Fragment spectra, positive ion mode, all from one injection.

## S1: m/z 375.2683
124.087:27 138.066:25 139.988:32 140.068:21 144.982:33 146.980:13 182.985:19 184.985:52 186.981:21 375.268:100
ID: Best ion formula, uncertain: C27H35O+. A better scan would help confirm this. Some main peaks are unassigned, so the spectrum may be mixed.

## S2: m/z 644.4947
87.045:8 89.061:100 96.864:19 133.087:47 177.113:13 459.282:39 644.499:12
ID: Likely formula C32H66O11 ([M+NH4]+, ion C32H70NO11+). (p = 0.89).
Chance of each structure for C32H66O11 [M+NH4]+: CCCCCCCCCCCCOCCOCCOCCOCCOCCOCCOCCOCCOCCOCCO, p=0.37; CC(C)CC(C)CC(CC(C)C)OCCOCCOCCOCCOCCOCCOCCOCCOCCOCCO, p=0.06; CCCCCCCCCCC(C)OCCOCCOCCOCCOCCOCCOCCOCCOCCOCCO (in silico), p=0.04; none of these, p=0.53
Peaks: 644.499: C32H70NO11+ (precursor); 459.282: C20H43O11+; 177.113: C8H17O4+; 133.087: C6H13O3+; 89.061: C4H9O2+; 87.045: C4H7O2+

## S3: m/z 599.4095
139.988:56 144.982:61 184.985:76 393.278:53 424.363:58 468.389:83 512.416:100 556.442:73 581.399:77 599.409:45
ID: No annotation.

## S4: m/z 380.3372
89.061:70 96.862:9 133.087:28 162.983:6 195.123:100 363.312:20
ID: Tentatively 3,6,9,12-Tetraoxatetracosan-1-ol, CCCCCCCCCCCCOCCOCCOCCOCCO or a related isomer (C20H42O5, [M+NH4]+). (p = 0.68).
Chance of each structure for C20H42O5 [M+NH4]+: 3,6,9,12-Tetraoxatetracosan-1-ol, CCCCCCCCCCCCOCCOCCOCCOCCO, p=0.68; 2-[2-[2-(2-dodecan-2-yloxyethoxy)ethoxy]ethoxy]ethanol, CCCCCCCCCCC(C)OCCOCCOCCOCCO, p=0.09; 2-[2-[2-(2-dodecan-3-yloxyethoxy)ethoxy]ethoxy]ethanol, CCCCCCCCCC(CC)OCCOCCOCCOCCO, p=0.06; none of these, p=0.17
Peaks: 363.312: C20H43O5+ (NH3 lost); 195.123: C8H19O5+

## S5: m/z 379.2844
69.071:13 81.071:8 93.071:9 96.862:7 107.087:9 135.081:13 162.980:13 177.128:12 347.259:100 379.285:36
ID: Likely formula C23H38O4 ([M+H]+, ion C23H39O4+). (p = 0.81).
Peaks: 379.285: C23H39O4+ (precursor); 347.259: C22H35O3+ (CH4O lost); 177.128: C12H17O+; 135.081: C9H11O+; 107.087: C8H11+; 93.071: C7H9+; 81.071: C6H9+; 69.071: C5H9+

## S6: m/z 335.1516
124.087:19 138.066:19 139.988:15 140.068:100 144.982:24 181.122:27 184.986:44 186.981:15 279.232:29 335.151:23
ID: Small ions: 138.066 C6H8N3O+, 124.087 C6H10N3+.

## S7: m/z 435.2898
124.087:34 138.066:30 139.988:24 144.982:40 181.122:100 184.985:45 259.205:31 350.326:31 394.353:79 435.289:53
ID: Ion formula C29H39O3+; adduct and structure open. A better scan would help confirm this. Some main peaks are unassigned, so the spectrum may be mixed.

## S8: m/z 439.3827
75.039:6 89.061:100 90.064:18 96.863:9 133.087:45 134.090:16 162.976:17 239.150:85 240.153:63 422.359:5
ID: Small ions: 133.087 C6H13O3+, 89.061 C4H9O2+.

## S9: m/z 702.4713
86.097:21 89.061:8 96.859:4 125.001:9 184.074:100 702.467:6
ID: Best ion formula, uncertain: C37H69NO9P+.
Peaks: 702.467: C37H69NO9P+ (precursor); 184.074: C5H15NO4P+; 125.001: C2H6O4P+; 86.097: C5H12N+

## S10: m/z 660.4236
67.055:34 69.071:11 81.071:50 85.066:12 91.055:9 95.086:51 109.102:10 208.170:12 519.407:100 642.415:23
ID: Best ion formula, uncertain: C34H63NO9P+.
Peaks: 642.415: C34H61NO8P+ (H2O lost); 519.407: C32H55O5+; 208.170: C13H22NO+; 109.102: C8H13+; 95.086: C7H11+; 91.055: C7H7+; 85.066: C5H9O+; 81.071: C6H9+; 69.071: C5H9+; 67.055: C5H7+

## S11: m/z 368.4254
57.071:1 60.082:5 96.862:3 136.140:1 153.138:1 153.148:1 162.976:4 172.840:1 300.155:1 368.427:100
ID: Best ion formula, uncertain: C25H54N+.

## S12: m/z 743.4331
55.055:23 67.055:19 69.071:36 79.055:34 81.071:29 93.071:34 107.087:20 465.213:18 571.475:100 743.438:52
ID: Small ions: 107.087 C8H11+, 93.071 C7H9+, 81.071 C6H9+, 69.071 C5H9+, 67.055 C5H7+.

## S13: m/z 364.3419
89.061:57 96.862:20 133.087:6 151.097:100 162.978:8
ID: Small ions: 133.087 C6H13O3+, 89.061 C4H9O2+.

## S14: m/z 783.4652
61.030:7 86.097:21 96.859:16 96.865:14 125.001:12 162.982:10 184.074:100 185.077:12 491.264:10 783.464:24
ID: Small ions: 86.097 C5H12N+.

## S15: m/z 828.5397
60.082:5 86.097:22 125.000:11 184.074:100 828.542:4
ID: Best ion formula, uncertain: C44H79NO11P+. (p = 0.87).
Peaks: 828.542: C44H79NO11P+ (precursor); 184.074: C5H15NO4P+; 125.000: C2H6O4P+; 86.097: C5H12N+; 60.082: C3H10N+

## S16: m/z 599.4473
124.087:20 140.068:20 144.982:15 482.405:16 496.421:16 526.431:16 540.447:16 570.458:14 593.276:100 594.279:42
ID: Small ions: 124.087 C6H10N3+.

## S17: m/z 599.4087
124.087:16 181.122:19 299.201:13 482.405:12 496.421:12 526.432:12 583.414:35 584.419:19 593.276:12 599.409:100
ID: Best ion formula, uncertain: C40H55O4+. A better scan would help confirm this.

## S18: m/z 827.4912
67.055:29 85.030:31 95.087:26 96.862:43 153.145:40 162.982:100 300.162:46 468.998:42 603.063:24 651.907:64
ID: Small ions: 95.087 C7H11+, 85.030 C4H5O2+, 67.055 C5H7+.

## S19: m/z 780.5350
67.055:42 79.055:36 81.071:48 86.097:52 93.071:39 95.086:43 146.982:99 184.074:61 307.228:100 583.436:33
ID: Small ions: 95.086 C7H11+, 93.071 C7H9+, 86.097 C5H12N+, 81.071 C6H9+, 79.055 C6H7+, 67.055 C5H7+.

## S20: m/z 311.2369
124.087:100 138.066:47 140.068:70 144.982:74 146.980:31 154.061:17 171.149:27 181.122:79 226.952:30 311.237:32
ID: Ion formula C22H31O+; adduct and structure open. A better scan would help confirm this. Some main peaks are unassigned, so the spectrum may be mixed.

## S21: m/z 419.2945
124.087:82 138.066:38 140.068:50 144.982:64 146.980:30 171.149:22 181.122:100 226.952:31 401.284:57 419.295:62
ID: Small ions: 138.066 C6H8N3O+, 124.087 C6H10N3+.

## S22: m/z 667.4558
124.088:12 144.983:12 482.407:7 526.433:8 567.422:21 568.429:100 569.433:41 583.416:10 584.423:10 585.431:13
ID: Small ions: 124.088 C6H10N3+.

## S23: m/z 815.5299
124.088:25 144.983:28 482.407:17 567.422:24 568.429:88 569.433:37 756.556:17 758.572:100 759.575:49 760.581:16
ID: Small ions: 124.088 C6H10N3+.

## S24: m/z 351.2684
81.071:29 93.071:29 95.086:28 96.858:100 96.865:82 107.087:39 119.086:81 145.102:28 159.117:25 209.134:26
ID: Best ion formula, uncertain: C25H35O+. (p = 0.74).
Peaks: 209.134: C16H17+; 159.117: C12H15+; 145.102: C11H13+; 119.086: C9H11+; 107.087: C8H11+; 95.086: C7H11+; 93.071: C7H9+; 81.071: C6H9+

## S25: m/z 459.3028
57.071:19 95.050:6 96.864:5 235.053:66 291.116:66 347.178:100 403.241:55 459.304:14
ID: Likely formula C28H43O3P ([M+H]+, ion C28H44O3P+). Class: Benzene and substituted derivatives. (p = 0.88).
Chance of each structure for C28H43O3P [M+H]+: bis(2,4-ditert-butylphenyl) hydrogen phosphite, CC(C)(C)c1ccc(OP(O)Oc2ccc(C(C)(C)C)cc2C(C)(C)C)c(C(C)(C)C)c1, p=0.49; bis(3,5-ditert-butylphenyl) hydrogen phosphite, CC(C)(C)c1cc(OP(O)Oc2cc(C(C)(C)C)cc(C(C)(C)C)c2)cc(C(C)(C)C)c1, p=0.03; bis(3,4-ditert-butylphenyl) hydrogen phosphite, CC(C)(C)c1ccc(OP(O)Oc2ccc(C(C)(C)C)c(C(C)(C)C)c2)cc1C(C)(C)C, p=0.03; none of these, p=0.45
Peaks: 459.304: C28H44O3P+ (precursor); 403.241: C24H36O3P+ (C4H8 lost); 347.178: C20H28O3P+; 291.116: C16H20O3P+; 235.053: C12H12O3P+; 57.071: C4H9+

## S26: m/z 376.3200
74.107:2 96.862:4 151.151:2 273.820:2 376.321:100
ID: Ion formula C22H43NNaO2+; adduct and structure open. Another ion of the same compound would help confirm this.

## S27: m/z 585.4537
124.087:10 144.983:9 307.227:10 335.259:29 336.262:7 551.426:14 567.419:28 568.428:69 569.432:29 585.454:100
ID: Ion formula C37H61O5+; adduct and structure open. A better scan would help confirm this.

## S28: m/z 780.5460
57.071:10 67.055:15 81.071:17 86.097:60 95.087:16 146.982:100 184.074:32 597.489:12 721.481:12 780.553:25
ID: Small ions: 95.087 C7H11+, 86.097 C5H12N+, 81.071 C6H9+, 67.055 C5H7+.

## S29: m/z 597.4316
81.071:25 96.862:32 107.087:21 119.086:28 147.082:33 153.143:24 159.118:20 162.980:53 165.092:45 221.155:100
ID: Small ions: 165.092 C10H13O2+, 159.118 C12H15+, 119.086 C9H11+.

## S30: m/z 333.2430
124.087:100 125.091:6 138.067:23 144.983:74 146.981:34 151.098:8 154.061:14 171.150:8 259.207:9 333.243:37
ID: Ion formula C21H33O3+; adduct and structure open. A better scan would help confirm this.

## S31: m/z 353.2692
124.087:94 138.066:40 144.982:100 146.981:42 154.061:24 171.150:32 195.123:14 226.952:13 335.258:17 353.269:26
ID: Ion formula C21H37O4+; adduct and structure open. A better scan would help confirm this.

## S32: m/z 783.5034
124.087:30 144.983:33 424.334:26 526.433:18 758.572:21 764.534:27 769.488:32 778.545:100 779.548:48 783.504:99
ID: Small ions: 124.087 C6H10N3+.

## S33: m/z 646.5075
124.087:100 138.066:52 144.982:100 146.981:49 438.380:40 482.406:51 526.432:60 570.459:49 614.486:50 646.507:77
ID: Ion formula C39H68NO6+; adduct and structure open. A better scan would help confirm this.

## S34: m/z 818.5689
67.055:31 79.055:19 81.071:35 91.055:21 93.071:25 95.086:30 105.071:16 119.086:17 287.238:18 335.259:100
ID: Best ion formula, uncertain: C47H81NO8P+. (p = 0.55).
Peaks: 335.259: C21H35O3+; 287.238: C20H31O+; 119.086: C9H11+; 105.071: C8H9+; 95.086: C7H11+; 93.071: C7H9+; 91.055: C7H7+; 81.071: C6H9+; 79.055: C6H7+; 67.055: C5H7+
